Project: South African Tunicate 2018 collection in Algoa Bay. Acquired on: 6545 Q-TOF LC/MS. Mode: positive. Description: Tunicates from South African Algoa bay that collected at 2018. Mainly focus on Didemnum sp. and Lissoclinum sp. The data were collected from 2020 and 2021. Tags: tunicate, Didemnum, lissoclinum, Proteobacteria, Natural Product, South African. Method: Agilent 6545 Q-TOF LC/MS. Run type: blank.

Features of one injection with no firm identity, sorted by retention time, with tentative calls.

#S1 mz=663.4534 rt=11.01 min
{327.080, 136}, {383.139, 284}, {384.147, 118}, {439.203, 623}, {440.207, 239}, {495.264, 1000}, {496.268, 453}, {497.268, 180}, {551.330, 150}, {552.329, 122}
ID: Main product ions: 495.264 C30H40O4P+, 439.203 C26H32O4P+. Likely Tris(2,4-di-tert-butylphenyl)phosphate, CC(C)(C)c1ccc(OP(=O)(Oc2ccc(C(C)(C)C)cc2C(C)(C)C)Oc2ccc(C(C)(C)C)cc2C(C)(C)C)c(C(C)(C)C)c1 (C42H63O4P, [M+H]+). Likely class: Organic phosphoric acids and derivatives.
Candidates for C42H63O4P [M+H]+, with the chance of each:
0.81 Tris(2,4-di-tert-butylphenyl)phosphate, CC(C)(C)c1ccc(OP(=O)(Oc2ccc(C(C)(C)C)cc2C(C)(C)C)Oc2ccc(C(C)(C)C)cc2C(C)(C)C)c(C(C)(C)C)c1
0.19 something else

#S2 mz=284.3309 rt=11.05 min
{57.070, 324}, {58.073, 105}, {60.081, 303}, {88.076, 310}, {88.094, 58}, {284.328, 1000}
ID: Low-mass fragments fit 60.081 C3H10N+, 57.070 C4H9+. No formula scored well. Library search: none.

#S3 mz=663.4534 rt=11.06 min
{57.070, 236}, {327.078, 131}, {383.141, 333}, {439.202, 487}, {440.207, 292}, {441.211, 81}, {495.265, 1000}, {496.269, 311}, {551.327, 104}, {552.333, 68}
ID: Main product ions: 495.265 C30H40O4P+, 439.202 C26H32O4P+, 383.141 C22H24O4P+, 57.070 C4H9+. Likely Tris(2,4-di-tert-butylphenyl)phosphate, CC(C)(C)c1ccc(OP(=O)(Oc2ccc(C(C)(C)C)cc2C(C)(C)C)Oc2ccc(C(C)(C)C)cc2C(C)(C)C)c(C(C)(C)C)c1 (C42H63O4P, [M+H]+). Likely class: Organic phosphoric acids and derivatives.
Candidates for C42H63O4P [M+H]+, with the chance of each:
0.81 Tris(2,4-di-tert-butylphenyl)phosphate, CC(C)(C)c1ccc(OP(=O)(Oc2ccc(C(C)(C)C)cc2C(C)(C)C)Oc2ccc(C(C)(C)C)cc2C(C)(C)C)c(C(C)(C)C)c1
0.19 something else

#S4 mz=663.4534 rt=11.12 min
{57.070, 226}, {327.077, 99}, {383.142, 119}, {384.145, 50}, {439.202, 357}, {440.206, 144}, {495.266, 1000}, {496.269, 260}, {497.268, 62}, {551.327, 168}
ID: Fragment formulas: 495.266 C30H40O4P+, 439.202 C26H32O4P+. [M+H]+ of C42H63O4P; probably Tris(2,4-di-tert-butylphenyl)phosphate, CC(C)(C)c1ccc(OP(=O)(Oc2ccc(C(C)(C)C)cc2C(C)(C)C)Oc2ccc(C(C)(C)C)cc2C(C)(C)C)c(C(C)(C)C)c1 or a near isomer. Likely class: Organic phosphoric acids and derivatives.
Candidates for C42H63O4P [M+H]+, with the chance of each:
0.41 Tris(2,4-di-tert-butylphenyl)phosphate, CC(C)(C)c1ccc(OP(=O)(Oc2ccc(C(C)(C)C)cc2C(C)(C)C)Oc2ccc(C(C)(C)C)cc2C(C)(C)C)c(C(C)(C)C)c1
0.59 something else

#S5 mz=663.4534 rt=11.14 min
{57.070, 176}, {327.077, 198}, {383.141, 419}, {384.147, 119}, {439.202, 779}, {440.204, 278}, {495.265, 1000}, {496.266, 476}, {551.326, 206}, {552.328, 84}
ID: Main product ions: 551.326 C34H48O4P+, 495.265 C30H40O4P+, 439.202 C26H32O4P+, 383.141 C22H24O4P+, 327.077 C18H16O4P+, 57.070 C4H9+. Likely Tris(2,4-di-tert-butylphenyl)phosphate, CC(C)(C)c1ccc(OP(=O)(Oc2ccc(C(C)(C)C)cc2C(C)(C)C)Oc2ccc(C(C)(C)C)cc2C(C)(C)C)c(C(C)(C)C)c1 (C42H63O4P, [M+H]+). Likely class: Organic phosphoric acids and derivatives.
Candidates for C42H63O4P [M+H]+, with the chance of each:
0.81 Tris(2,4-di-tert-butylphenyl)phosphate, CC(C)(C)c1ccc(OP(=O)(Oc2ccc(C(C)(C)C)cc2C(C)(C)C)Oc2ccc(C(C)(C)C)cc2C(C)(C)C)c(C(C)(C)C)c1
0.19 something else

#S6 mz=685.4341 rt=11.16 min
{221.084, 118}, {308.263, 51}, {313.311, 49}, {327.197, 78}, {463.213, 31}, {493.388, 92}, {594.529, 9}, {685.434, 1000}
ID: Ion formula C42H63NaO4P+; adduct and structure open. Another ion of the same compound would help confirm this.

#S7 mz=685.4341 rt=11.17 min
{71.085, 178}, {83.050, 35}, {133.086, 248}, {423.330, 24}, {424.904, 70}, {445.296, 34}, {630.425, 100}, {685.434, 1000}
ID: Ion formula C42H63NaO4P+; adduct and structure open. Another ion of the same compound would help confirm this.

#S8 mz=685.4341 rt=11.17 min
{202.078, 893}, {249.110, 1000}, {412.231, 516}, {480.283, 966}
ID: Ion formula C42H63NaO4P+; adduct and structure open. Another ion of the same compound would help confirm this.

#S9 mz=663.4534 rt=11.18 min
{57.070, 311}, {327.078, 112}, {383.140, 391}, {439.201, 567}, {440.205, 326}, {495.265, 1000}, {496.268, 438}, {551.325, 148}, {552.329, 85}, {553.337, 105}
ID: Assigned ions: 495.265 C30H40O4P+, 439.201 C26H32O4P+, 383.140 C22H24O4P+. Likely Tris(2,4-di-tert-butylphenyl)phosphate, CC(C)(C)c1ccc(OP(=O)(Oc2ccc(C(C)(C)C)cc2C(C)(C)C)Oc2ccc(C(C)(C)C)cc2C(C)(C)C)c(C(C)(C)C)c1 (C42H63O4P, [M+H]+). Likely class: Organic phosphoric acids and derivatives.
Candidates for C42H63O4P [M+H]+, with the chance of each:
0.81 Tris(2,4-di-tert-butylphenyl)phosphate, CC(C)(C)c1ccc(OP(=O)(Oc2ccc(C(C)(C)C)cc2C(C)(C)C)Oc2ccc(C(C)(C)C)cc2C(C)(C)C)c(C(C)(C)C)c1
0.19 something else

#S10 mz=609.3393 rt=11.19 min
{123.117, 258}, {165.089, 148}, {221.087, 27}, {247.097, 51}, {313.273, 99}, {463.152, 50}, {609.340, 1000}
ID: Ion formula probably C34H50NaO8+. A better scan would help confirm this.
Candidates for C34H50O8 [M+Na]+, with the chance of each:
0.11 Cc1cc(CCC(=O)OCCOCCOCCOC(=O)CCc2cc(C)c(O)c(C(C)(C)C)c2)cc(C(C)(C)C)c1O
0.89 something else

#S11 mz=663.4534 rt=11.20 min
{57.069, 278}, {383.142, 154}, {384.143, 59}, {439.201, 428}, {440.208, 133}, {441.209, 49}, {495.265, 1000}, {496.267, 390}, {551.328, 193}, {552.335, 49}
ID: Peaks explained: 551.328 C34H48O4P+, 495.265 C30H40O4P+, 439.201 C26H32O4P+, 57.069 C4H9+. Likely Tris(2,4-di-tert-butylphenyl)phosphate, CC(C)(C)c1ccc(OP(=O)(Oc2ccc(C(C)(C)C)cc2C(C)(C)C)Oc2ccc(C(C)(C)C)cc2C(C)(C)C)c(C(C)(C)C)c1 (C42H63O4P, [M+H]+). Likely class: Organic phosphoric acids and derivatives.
Candidates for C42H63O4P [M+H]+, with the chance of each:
0.82 Tris(2,4-di-tert-butylphenyl)phosphate, CC(C)(C)c1ccc(OP(=O)(Oc2ccc(C(C)(C)C)cc2C(C)(C)C)Oc2ccc(C(C)(C)C)cc2C(C)(C)C)c(C(C)(C)C)c1
0.18 something else

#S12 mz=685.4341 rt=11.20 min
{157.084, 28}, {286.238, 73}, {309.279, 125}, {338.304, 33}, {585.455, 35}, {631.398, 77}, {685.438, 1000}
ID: Ion formula C42H63NaO4P+; adduct and structure open. Another ion of the same compound would help confirm this.

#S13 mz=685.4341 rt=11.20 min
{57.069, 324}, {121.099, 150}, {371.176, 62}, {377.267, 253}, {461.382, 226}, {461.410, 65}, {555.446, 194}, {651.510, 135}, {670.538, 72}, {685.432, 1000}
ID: Ion formula C42H63NaO4P+; adduct and structure open. Another ion of the same compound would help confirm this.

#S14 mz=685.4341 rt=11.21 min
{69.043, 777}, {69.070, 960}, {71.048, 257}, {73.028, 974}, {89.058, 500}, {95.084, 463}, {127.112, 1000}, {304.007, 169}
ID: Ion formula C42H63NaO4P+; adduct and structure open. Another ion of the same compound would help confirm this.

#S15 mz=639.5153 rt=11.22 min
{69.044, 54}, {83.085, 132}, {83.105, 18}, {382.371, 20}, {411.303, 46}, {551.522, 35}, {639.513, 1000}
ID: Low-mass fragments fit 83.085 C6H11+, 69.044 C3H5N2+. No formula scored well. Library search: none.

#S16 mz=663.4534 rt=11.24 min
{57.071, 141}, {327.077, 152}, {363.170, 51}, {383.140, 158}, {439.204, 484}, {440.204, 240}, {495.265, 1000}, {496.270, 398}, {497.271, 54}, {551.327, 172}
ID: Fragment formulas: 551.327 C34H48O4P+, 495.265 C30H40O4P+, 439.204 C26H32O4P+. Likely Tris(2,4-di-tert-butylphenyl)phosphate, CC(C)(C)c1ccc(OP(=O)(Oc2ccc(C(C)(C)C)cc2C(C)(C)C)Oc2ccc(C(C)(C)C)cc2C(C)(C)C)c(C(C)(C)C)c1 (C42H63O4P, [M+H]+). Likely class: Organic phosphoric acids and derivatives.
Candidates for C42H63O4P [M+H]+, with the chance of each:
0.81 Tris(2,4-di-tert-butylphenyl)phosphate, CC(C)(C)c1ccc(OP(=O)(Oc2ccc(C(C)(C)C)cc2C(C)(C)C)Oc2ccc(C(C)(C)C)cc2C(C)(C)C)c(C(C)(C)C)c1
0.19 something else

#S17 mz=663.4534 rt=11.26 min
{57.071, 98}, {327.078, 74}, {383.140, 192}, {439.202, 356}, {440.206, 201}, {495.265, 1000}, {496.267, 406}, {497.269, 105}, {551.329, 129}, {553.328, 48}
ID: Assigned ions: 551.329 C34H48O4P+, 495.265 C30H40O4P+, 439.202 C26H32O4P+, 383.140 C22H24O4P+. Likely Tris(2,4-di-tert-butylphenyl)phosphate, CC(C)(C)c1ccc(OP(=O)(Oc2ccc(C(C)(C)C)cc2C(C)(C)C)Oc2ccc(C(C)(C)C)cc2C(C)(C)C)c(C(C)(C)C)c1 (C42H63O4P, [M+H]+). Likely class: Organic phosphoric acids and derivatives.
Candidates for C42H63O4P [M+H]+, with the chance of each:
0.81 Tris(2,4-di-tert-butylphenyl)phosphate, CC(C)(C)c1ccc(OP(=O)(Oc2ccc(C(C)(C)C)cc2C(C)(C)C)Oc2ccc(C(C)(C)C)cc2C(C)(C)C)c(C(C)(C)C)c1
0.19 something else

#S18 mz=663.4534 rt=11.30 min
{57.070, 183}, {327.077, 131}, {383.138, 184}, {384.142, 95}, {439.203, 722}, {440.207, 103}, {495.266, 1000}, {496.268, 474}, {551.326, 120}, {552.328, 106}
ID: Assigned ions: 495.266 C30H40O4P+, 439.203 C26H32O4P+. Likely Tris(2,4-di-tert-butylphenyl)phosphate, CC(C)(C)c1ccc(OP(=O)(Oc2ccc(C(C)(C)C)cc2C(C)(C)C)Oc2ccc(C(C)(C)C)cc2C(C)(C)C)c(C(C)(C)C)c1 (C42H63O4P, [M+H]+). Likely class: Organic phosphoric acids and derivatives.
Candidates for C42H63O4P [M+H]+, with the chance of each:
0.81 Tris(2,4-di-tert-butylphenyl)phosphate, CC(C)(C)c1ccc(OP(=O)(Oc2ccc(C(C)(C)C)cc2C(C)(C)C)Oc2ccc(C(C)(C)C)cc2C(C)(C)C)c(C(C)(C)C)c1
0.19 something else

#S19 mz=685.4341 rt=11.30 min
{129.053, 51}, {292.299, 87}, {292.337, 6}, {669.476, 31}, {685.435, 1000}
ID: Ion formula C42H63NaO4P+; adduct and structure open. Another ion of the same compound would help confirm this.

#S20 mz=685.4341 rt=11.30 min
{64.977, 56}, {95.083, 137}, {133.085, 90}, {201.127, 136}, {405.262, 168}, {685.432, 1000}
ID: Ion formula C42H63NaO4P+; adduct and structure open. Another ion of the same compound would help confirm this.

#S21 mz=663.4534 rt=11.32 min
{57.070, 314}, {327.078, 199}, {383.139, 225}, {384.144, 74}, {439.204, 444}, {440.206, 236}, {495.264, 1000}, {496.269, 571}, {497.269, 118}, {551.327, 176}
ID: Low-mass fragments fit 57.070 C4H9+. No formula scored well. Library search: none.

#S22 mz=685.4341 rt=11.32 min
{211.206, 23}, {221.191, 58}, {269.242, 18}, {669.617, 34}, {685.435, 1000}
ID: Likely Tris(2,4-di-tert-butylphenyl)phosphate, CC(C)(C)c1ccc(OP(=O)(Oc2ccc(C(C)(C)C)cc2C(C)(C)C)Oc2ccc(C(C)(C)C)cc2C(C)(C)C)c(C(C)(C)C)c1 (C42H63O4P, [M+Na]+). Likely class: Organic phosphoric acids and derivatives. Another ion of the same compound would help confirm this.

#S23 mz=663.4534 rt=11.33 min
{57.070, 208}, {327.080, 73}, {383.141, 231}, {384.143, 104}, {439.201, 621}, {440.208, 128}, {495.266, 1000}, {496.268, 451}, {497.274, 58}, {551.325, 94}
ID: Fragment formulas: 495.266 C30H40O4P+, 439.201 C26H32O4P+. Likely Tris(2,4-di-tert-butylphenyl)phosphate, CC(C)(C)c1ccc(OP(=O)(Oc2ccc(C(C)(C)C)cc2C(C)(C)C)Oc2ccc(C(C)(C)C)cc2C(C)(C)C)c(C(C)(C)C)c1 (C42H63O4P, [M+H]+). Likely class: Organic phosphoric acids and derivatives.
Candidates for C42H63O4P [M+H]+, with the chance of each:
0.81 Tris(2,4-di-tert-butylphenyl)phosphate, CC(C)(C)c1ccc(OP(=O)(Oc2ccc(C(C)(C)C)cc2C(C)(C)C)Oc2ccc(C(C)(C)C)cc2C(C)(C)C)c(C(C)(C)C)c1
0.19 something else

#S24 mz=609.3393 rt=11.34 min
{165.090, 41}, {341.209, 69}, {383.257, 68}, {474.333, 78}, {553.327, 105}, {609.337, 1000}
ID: Ion formula probably C34H50NaO8+. A better scan would help confirm this.

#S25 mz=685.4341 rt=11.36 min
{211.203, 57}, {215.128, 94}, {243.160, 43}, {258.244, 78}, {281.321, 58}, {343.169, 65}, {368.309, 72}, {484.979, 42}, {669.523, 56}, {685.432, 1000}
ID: Ion formula C42H63NaO4P+; adduct and structure open. Another ion of the same compound would help confirm this.

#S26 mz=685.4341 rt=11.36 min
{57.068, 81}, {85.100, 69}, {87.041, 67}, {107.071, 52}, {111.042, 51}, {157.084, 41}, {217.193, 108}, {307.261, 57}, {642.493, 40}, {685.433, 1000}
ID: Ion formula C42H63NaO4P+; adduct and structure open. Another ion of the same compound would help confirm this.

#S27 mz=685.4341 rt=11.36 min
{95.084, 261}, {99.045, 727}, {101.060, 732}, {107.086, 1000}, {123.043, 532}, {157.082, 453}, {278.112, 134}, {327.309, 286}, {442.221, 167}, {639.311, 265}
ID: Ion formula C42H63NaO4P+; adduct and structure open. Another ion of the same compound would help confirm this.

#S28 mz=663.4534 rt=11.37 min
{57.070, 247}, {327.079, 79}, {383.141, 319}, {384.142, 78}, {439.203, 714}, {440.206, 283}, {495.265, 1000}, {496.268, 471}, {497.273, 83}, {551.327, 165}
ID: Fragments: 495.265 C30H40O4P+, 439.203 C26H32O4P+, 383.141 C22H24O4P+. Likely Tris(2,4-di-tert-butylphenyl)phosphate, CC(C)(C)c1ccc(OP(=O)(Oc2ccc(C(C)(C)C)cc2C(C)(C)C)Oc2ccc(C(C)(C)C)cc2C(C)(C)C)c(C(C)(C)C)c1 (C42H63O4P, [M+H]+). Likely class: Organic phosphoric acids and derivatives.
Candidates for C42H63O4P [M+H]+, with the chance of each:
0.82 Tris(2,4-di-tert-butylphenyl)phosphate, CC(C)(C)c1ccc(OP(=O)(Oc2ccc(C(C)(C)C)cc2C(C)(C)C)Oc2ccc(C(C)(C)C)cc2C(C)(C)C)c(C(C)(C)C)c1
0.18 something else

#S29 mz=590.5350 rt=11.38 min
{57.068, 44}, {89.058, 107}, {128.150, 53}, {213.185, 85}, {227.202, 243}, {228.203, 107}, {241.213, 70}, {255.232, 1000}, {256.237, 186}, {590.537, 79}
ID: Tentative formulas, best first: C34H72NO6+, score 0.53. Top candidate: [M+NH4]+ of C34H68O6. Under C34H72NO6+: assigned ions: 255.232 C16H31O2+, 227.202 C14H27O2+. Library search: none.

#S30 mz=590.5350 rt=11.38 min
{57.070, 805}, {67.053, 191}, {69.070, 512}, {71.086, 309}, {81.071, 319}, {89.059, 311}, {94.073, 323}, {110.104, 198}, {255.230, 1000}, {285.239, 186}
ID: Tentative formulas, best first: C34H72NO6+, score 0.54. Top candidate: [M+NH4]+ of C34H68O6. Under C34H72NO6+: fragments: 255.230 C16H31O2+, 69.070 C5H9+, 57.070 C4H9+. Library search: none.

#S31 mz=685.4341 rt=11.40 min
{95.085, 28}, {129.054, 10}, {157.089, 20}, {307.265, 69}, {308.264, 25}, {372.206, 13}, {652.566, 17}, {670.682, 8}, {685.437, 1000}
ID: Ion formula C42H63NaO4P+; adduct and structure open. Another ion of the same compound would help confirm this.

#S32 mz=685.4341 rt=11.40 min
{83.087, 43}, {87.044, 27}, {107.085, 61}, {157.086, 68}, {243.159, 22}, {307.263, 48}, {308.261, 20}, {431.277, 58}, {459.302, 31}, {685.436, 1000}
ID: Ion formula C42H63NaO4P+; adduct and structure open. Another ion of the same compound would help confirm this.

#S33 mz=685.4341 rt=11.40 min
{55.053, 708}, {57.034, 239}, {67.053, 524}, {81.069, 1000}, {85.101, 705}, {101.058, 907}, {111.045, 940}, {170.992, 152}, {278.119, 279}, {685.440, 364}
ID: Likely Tris(2,4-di-tert-butylphenyl)phosphate, CC(C)(C)c1ccc(OP(=O)(Oc2ccc(C(C)(C)C)cc2C(C)(C)C)Oc2ccc(C(C)(C)C)cc2C(C)(C)C)c(C(C)(C)C)c1 (C42H63O4P, [M+Na]+). Likely class: Organic phosphoric acids and derivatives. Another ion of the same compound would help confirm this.

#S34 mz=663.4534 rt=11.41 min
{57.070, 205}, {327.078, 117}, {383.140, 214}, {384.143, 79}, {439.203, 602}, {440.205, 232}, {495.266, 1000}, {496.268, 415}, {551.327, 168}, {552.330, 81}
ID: Low-mass fragments fit 57.070 C4H9+. Tentative formulas, best first: C35H69O7P2+, score 0.12. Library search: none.
